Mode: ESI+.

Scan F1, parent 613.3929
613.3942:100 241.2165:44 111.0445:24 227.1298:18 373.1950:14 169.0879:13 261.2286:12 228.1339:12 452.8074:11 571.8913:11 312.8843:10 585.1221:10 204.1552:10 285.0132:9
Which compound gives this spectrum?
Low-mass fragments fit 111.0445 C6H7O2+. RT = 10.0 min

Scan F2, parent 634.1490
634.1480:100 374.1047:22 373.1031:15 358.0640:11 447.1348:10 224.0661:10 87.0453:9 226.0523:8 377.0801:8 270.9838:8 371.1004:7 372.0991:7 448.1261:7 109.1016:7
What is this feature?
Low-mass fragments fit 109.1016 C8H13+. RT = 11.2 min

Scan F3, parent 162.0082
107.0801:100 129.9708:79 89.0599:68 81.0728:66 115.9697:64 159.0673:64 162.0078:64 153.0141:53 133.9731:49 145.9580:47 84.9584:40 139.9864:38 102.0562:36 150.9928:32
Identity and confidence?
Unknown. RT = 7.4 min

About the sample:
Sample origin: Citrus sinensis
Mass spectrometer: maXis 4G
Study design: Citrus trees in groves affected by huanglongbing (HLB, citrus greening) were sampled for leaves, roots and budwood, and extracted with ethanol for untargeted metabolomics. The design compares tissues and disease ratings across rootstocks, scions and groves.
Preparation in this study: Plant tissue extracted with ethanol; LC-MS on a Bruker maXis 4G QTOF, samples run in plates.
Run details: material: Budwood; strain: Valencia; hlb disease rating: 2.5; genotype: rootstock: Swingle; health: Unclassified
Data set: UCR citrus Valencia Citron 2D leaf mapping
